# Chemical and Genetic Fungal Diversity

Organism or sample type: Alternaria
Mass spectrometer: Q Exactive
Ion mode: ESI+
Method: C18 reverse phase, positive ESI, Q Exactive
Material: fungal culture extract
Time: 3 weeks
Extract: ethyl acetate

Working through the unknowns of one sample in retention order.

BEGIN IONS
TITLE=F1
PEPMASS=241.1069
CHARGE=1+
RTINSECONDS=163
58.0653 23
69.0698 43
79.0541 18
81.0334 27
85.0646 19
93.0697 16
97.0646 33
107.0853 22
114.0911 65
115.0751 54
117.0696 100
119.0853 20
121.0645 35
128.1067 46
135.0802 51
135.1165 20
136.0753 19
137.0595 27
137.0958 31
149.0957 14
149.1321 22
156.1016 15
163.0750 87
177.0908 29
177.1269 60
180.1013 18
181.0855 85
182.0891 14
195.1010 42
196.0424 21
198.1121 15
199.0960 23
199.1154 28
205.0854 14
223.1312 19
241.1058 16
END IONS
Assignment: Ion C12H17O5+, likely [M+H]+ of C12H16O5; structure open.
Fragment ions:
- 69.0698 = C5H9+
- 79.0541 = C6H7+
- 81.0334 = C5H5O+
- 85.0646 = C5H9O+
- 93.0697 = C7H9+
- 97.0646 = C6H9O+
- 107.0853 = C8H11+
- 115.0751 = C6H11O2+
- 117.0696 = C9H9+
- 119.0853 = C9H11+
- 121.0645 = C8H9O+
- 135.0802 = C9H11O+
- 135.1165 = C10H15+
- 137.0595 = C8H9O2+
- 137.0958 = C9H13O+
- 149.0957 = C10H13O+
- 163.0750 = C10H11O2+
- 177.0908 = C11H13O2+
- 181.0855 = C10H13O3+
- 195.1010 = C11H15O3+
- 199.0960 = C10H15O4+
- 205.0854 = C12H13O3+
- 241.1058 = C12H17O5+ precursor

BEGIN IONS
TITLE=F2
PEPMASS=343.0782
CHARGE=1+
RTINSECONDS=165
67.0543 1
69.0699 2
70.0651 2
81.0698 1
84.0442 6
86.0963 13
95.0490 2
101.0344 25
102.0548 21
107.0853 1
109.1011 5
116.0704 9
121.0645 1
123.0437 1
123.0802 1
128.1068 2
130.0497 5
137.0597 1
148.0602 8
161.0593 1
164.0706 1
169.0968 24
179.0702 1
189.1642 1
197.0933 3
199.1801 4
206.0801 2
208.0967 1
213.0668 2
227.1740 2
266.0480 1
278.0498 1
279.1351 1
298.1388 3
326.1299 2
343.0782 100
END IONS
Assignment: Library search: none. Formula: undetermined. By mass alone: 169.0968 C8H13N2O2+, 148.0602 C5H10NO4+, 130.0497 C5H8NO3+, 128.1068 C7H14NO+, 123.0437 C7H7O2+, 121.0645 C8H9O+, 116.0704 C5H10NO2+, 109.1011 C8H13+, 102.0548 C4H8NO2+, 101.0344 C3H5N2O2+, 95.0490 C6H7O+, 86.0963 C5H12N+, 84.0442 C4H6NO+, 81.0698 C6H9+, 70.0651 C4H8N+, 69.0699 C5H9+.

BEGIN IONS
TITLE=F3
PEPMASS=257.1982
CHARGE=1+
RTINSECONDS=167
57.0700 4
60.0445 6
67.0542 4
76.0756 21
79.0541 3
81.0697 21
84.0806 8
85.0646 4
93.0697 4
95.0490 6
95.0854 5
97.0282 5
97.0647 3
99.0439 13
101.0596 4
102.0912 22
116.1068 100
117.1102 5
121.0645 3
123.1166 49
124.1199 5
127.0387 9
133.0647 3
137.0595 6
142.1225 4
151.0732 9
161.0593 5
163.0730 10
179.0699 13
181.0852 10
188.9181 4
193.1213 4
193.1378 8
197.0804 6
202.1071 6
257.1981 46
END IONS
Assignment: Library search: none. Formula: undetermined. By mass alone: 123.1166 C9H15+, 116.1068 C6H14NO+, 102.0912 C5H12NO+, 95.0854 C7H11+, 84.0806 C5H10N+, 81.0697 C6H9+, 76.0756 C3H10NO+, 60.0445 C2H6NO+.

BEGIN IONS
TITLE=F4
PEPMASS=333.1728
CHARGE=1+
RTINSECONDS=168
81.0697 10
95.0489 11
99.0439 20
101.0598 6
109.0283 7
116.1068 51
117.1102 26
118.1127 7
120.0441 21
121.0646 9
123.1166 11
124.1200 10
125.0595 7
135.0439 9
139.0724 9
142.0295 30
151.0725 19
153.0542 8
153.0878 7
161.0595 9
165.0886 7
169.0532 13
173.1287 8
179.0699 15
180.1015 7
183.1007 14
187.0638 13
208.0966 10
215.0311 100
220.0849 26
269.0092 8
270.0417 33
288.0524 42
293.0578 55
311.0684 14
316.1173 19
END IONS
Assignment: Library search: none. Formula: undetermined. By mass alone: 125.0595 C7H9O2+, 123.1166 C9H15+, 121.0646 C8H9O+, 116.1068 C6H14NO+, 109.0283 C6H5O2+, 101.0598 C5H9O2+, 99.0439 C5H7O2+, 95.0489 C6H7O+, 81.0697 C6H9+.

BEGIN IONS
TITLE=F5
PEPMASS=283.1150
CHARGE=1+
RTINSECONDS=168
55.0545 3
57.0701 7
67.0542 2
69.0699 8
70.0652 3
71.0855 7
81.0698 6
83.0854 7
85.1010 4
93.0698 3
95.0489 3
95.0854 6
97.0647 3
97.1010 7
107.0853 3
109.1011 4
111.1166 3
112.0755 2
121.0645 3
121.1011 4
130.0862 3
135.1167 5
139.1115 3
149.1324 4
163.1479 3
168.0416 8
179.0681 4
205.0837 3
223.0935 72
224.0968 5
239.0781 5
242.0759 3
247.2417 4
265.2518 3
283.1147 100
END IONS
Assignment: Ion C12H20NaO6+, likely [M+Na]+ of C12H20O6; structure open.
Fragment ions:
- 55.0545 = C4H7+
- 57.0701 = C4H9+
- 69.0699 = C5H9+
- 71.0855 = C5H11+
- 81.0698 = C6H9+
- 83.0854 = C6H11+
- 85.1010 = C6H13+
- 95.0854 = C7H11+
- 97.0647 = C6H9O+
- 97.1010 = C7H13+
- 109.1011 = C8H13+
- 111.1166 = C8H15+
- 121.1011 = C9H13+
- 135.1167 = C10H15+
- 179.0681 = C8H12NaO3+
- 223.0935 = C10H16NaO4+
- 283.1147 = C12H20NaO6+ precursor

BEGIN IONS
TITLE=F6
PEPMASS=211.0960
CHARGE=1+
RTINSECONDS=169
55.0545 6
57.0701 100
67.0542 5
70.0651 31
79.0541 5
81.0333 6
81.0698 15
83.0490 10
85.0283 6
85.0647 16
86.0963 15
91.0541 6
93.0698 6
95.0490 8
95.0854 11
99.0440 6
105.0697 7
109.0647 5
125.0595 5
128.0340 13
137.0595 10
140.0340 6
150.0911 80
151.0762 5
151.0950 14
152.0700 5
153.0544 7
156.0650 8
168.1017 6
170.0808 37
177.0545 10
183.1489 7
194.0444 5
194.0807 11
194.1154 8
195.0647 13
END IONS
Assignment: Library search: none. Formula: undetermined. By mass alone: 170.0808 C8H12NO3+, 156.0650 C7H10NO3+, 153.0544 C8H9O3+, 152.0700 C8H10NO2+, 150.0911 C9H12NO+, 140.0340 C6H6NO3+, 137.0595 C8H9O2+, 125.0595 C7H9O2+, 109.0647 C7H9O+, 105.0697 C8H9+, 99.0440 C5H7O2+, 95.0854 C7H11+, 95.0490 C6H7O+, 93.0698 C7H9+, 91.0541 C7H7+, 85.0647 C5H9O+, 85.0283 C4H5O2+, 83.0490 C5H7O+, 81.0698 C6H9+, 81.0333 C5H5O+, 79.0541 C6H7+, 70.0651 C4H8N+, 67.0542 C5H7+, 57.0701 C4H9+, 55.0545 C4H7+.

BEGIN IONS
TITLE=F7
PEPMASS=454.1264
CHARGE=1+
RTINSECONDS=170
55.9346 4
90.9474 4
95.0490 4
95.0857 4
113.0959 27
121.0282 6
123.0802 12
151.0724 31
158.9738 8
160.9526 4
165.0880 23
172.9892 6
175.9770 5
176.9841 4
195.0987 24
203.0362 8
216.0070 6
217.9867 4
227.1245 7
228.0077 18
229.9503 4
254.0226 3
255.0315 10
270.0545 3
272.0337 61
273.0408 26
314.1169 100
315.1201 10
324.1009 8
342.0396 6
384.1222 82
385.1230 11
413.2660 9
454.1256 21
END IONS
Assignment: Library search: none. Formula: undetermined. By mass alone: 123.0802 C8H11O+, 113.0959 C7H13O+.

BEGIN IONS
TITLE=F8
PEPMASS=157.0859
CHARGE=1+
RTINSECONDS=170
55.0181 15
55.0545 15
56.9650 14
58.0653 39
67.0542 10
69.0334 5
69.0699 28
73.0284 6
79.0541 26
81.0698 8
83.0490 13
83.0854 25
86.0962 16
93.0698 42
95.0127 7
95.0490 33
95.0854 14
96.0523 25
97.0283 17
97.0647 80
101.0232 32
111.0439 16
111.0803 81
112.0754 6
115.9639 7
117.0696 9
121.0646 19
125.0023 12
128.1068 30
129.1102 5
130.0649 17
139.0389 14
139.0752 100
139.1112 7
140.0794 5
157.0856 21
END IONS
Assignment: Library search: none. Formula: undetermined. Neutral losses: H2O to 139.0752, CH2O2 to 111.0803, C2H4O2 to 97.0647, CH2O2 + H2O to 93.0698. By mass alone: 112.0754 C6H10NO+, 111.0803 C7H11O+, 111.0439 C6H7O2+, 101.0232 C4H5O3+, 97.0647 C6H9O+, 97.0283 C5H5O2+, 95.0854 C7H11+, 95.0490 C6H7O+, 93.0698 C7H9+, 83.0854 C6H11+, 83.0490 C5H7O+, 81.0698 C6H9+, 79.0541 C6H7+, 73.0284 C3H5O2+, 69.0699 C5H9+, 69.0334 C4H5O+, 67.0542 C5H7+, 55.0545 C4H7+, 55.0181 C3H3O+.

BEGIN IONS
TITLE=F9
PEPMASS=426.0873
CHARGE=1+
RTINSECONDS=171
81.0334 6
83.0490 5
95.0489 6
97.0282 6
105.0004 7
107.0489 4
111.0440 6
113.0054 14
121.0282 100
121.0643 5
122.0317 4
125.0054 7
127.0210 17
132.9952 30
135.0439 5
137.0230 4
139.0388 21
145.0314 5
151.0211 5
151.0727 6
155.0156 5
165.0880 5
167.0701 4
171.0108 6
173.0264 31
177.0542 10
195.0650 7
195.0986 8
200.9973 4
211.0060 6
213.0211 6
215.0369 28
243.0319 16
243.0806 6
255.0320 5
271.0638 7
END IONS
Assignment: Ion C15H24NO9S2+, likely [M+NH4]+ of C15H20O9S2; structure open.
Fragment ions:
- 81.0334 = C5H5O+
- 83.0490 = C5H7O+
- 95.0489 = C6H7O+
- 97.0282 = C5H5O2+
- 105.0004 = C3H5O2S+
- 111.0440 = C6H7O2+
- 113.0054 = C5H5OS+
- 121.0282 = C7H5O2+
- 121.0643 = C8H9O+
- 125.0054 = C6H5OS+
- 127.0210 = C6H7OS+
- 132.9952 = C4H5O3S+
- 135.0439 = C8H7O2+
- 139.0388 = C7H7O3+
- 145.0314 = C6H9O2S+
- 151.0211 = C8H7OS+
- 155.0156 = C7H7O2S+
- 171.0108 = C7H7O3S+
- 173.0264 = C7H9O3S+
- 177.0542 = C10H9O3+
- 195.0650 = C10H11O4+
- 211.0060 = C9H7O4S+
- 213.0211 = C9H9O4S+
- 215.0369 = C9H11O4S+
- 243.0319 = C10H11O5S+
- 255.0320 = C11H11O5S+
- 271.0638 = C12H15O5S+

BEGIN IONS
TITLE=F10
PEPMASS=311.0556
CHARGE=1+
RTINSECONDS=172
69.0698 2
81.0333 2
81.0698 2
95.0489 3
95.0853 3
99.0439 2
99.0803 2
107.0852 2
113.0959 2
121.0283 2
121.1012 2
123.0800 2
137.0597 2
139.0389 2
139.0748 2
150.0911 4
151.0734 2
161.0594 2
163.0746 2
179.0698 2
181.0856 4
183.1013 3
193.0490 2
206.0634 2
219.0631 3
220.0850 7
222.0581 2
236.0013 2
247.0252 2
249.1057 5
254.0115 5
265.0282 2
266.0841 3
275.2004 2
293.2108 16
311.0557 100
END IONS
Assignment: Tentative composition C12H16NaO6S+. Another ion of the same compound would help confirm this.

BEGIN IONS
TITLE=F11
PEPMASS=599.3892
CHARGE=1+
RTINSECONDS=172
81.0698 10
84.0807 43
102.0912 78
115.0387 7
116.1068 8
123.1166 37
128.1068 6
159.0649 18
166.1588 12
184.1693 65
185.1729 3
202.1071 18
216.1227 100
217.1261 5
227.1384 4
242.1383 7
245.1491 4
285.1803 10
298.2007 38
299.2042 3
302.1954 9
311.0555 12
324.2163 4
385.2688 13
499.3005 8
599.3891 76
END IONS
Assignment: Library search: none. Ranked ion formulas (unconfirmed): C31H55N2O9+ (score 0.58, explains 97%). Assuming C31H55N2O9+: peaks explained: 499.3005 C25H43N2O8+, 385.2688 C20H37N2O5+, 324.2163 C18H30NO4+, 302.1954 C15H28NO5+, 298.2007 C16H28NO4+, 285.1803 C14H25N2O4+, 245.1491 C11H21N2O4+, 242.1383 C12H20NO4+, 227.1384 C11H19N2O3+, 216.1227 C10H18NO4+, 202.1071 C9H16NO4+, 184.1693 C11H22NO+, 166.1588 C11H20N+, 159.0649 C7H11O4+, 128.1068 C7H14NO+, 123.1166 C9H15+, 116.1068 C6H14NO+, 115.0387 C5H7O3+, 102.0912 C5H12NO+, 84.0807 C5H10N+, 81.0698 C6H9+.

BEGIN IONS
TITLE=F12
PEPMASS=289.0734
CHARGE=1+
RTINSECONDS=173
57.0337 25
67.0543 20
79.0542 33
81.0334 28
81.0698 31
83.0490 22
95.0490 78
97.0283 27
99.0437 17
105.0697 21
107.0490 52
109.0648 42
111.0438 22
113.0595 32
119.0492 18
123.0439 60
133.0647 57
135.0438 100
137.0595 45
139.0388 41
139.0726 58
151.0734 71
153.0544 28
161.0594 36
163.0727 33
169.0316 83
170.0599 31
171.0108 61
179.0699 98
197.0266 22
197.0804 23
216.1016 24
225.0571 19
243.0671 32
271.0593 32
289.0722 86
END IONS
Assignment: Tentative composition C12H17O6S+.
Fragment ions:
- 57.0337 = C3H5O+
- 67.0543 = C5H7+
- 79.0542 = C6H7+
- 81.0334 = C5H5O+
- 81.0698 = C6H9+
- 83.0490 = C5H7O+
- 95.0490 = C6H7O+
- 97.0283 = C5H5O2+
- 99.0437 = C5H7O2+
- 105.0697 = C8H9+
- 107.0490 = C7H7O+
- 109.0648 = C7H9O+
- 111.0438 = C6H7O2+
- 113.0595 = C6H9O2+
- 119.0492 = C8H7O+
- 123.0439 = C7H7O2+
- 133.0647 = C9H9O+
- 135.0438 = C8H7O2+
- 137.0595 = C8H9O2+
- 139.0388 = C7H7O3+
- 153.0544 = C8H9O3+
- 161.0594 = C10H9O2+
- 169.0316 = C8H9O2S+
- 171.0108 = C7H7O3S+
- 179.0699 = C10H11O3+
- 197.0266 = C9H9O3S+
- 197.0804 = C10H13O4+
- 225.0571 = C11H13O3S+
- 289.0722 = C12H17O6S+ precursor

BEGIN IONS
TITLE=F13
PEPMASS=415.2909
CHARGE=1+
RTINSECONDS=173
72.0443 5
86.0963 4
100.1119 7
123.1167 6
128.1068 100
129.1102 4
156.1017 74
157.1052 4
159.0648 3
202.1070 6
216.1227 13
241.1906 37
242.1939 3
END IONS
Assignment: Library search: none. Ranked ion formulas (unconfirmed): C20H39N4O5+ (score 0.52, explains 90%). Top candidate: [M+H]+ of C20H38N4O5. Assuming C20H39N4O5+: assigned ions: 241.1906 C13H25N2O2+, 216.1227 C10H18NO4+, 202.1070 C9H16NO4+, 156.1017 C8H14NO2+, 128.1068 C7H14NO+, 123.1167 C9H15+, 100.1119 C6H14N+, 72.0443 C3H6NO+.

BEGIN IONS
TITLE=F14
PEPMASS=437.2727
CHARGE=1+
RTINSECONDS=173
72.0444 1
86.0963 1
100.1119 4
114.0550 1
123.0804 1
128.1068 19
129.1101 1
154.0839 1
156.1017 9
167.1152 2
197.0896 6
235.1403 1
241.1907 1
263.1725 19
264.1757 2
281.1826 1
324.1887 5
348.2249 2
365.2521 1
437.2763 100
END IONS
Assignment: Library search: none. Formula: undetermined. By mass alone: 156.1017 C8H14NO2+, 128.1068 C7H14NO+, 100.1119 C6H14N+, 86.0963 C5H12N+, 72.0444 C3H6NO+.

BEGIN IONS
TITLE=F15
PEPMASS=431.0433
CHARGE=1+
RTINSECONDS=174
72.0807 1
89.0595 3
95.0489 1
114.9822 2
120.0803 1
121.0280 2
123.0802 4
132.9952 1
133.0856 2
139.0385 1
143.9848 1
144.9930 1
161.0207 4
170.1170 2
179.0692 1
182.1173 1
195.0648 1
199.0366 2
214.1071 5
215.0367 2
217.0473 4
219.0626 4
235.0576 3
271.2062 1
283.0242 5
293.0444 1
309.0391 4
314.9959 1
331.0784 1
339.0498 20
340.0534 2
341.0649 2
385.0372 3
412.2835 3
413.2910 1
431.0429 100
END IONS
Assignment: Ion C15H20NaO9S2+, likely [M+Na]+ of C15H20O9S2; structure open.
Fragment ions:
- 89.0595 = C4H9O2+
- 95.0489 = C6H7O+
- 114.9822 = C2H4NaO2S+
- 121.0280 = C7H5O2+
- 123.0802 = C8H11O+
- 132.9952 = C4H5O3S+
- 133.0856 = C6H13O3+
- 139.0385 = C7H7O3+
- 144.9930 = C3H6NaO3S+
- 161.0207 = C7H6NaO3+
- 179.0692 = C10H11O3+
- 195.0648 = C10H11O4+
- 199.0366 = C10H8NaO3+
- 215.0367 = C9H11O4S+
- 217.0473 = C10H10NaO4+
- 219.0626 = C10H12NaO4+
- 283.0242 = C10H12NaO6S+
- 293.0444 = C12H14NaO5S+
- 309.0391 = C12H14NaO6S+
- 314.9959 = C10H12NaO6S2+
- 339.0498 = C13H16NaO7S+
- 341.0649 = C13H18NaO7S+
- 385.0372 = C14H18NaO7S2+
- 431.0429 = C15H20NaO9S2+ precursor

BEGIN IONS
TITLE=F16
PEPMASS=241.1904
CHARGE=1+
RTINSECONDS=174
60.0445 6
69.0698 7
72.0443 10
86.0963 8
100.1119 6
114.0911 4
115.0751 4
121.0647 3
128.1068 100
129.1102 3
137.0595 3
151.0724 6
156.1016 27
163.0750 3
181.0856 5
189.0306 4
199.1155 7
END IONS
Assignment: Tentative composition C13H25N2O2+.
Fragment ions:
- 60.0445 = C2H6NO+
- 69.0698 = C5H9+
- 72.0443 = C3H6NO+
- 86.0963 = C5H12N+
- 100.1119 = C6H14N+
- 128.1068 = C7H14NO+
- 156.1016 = C8H14NO2+
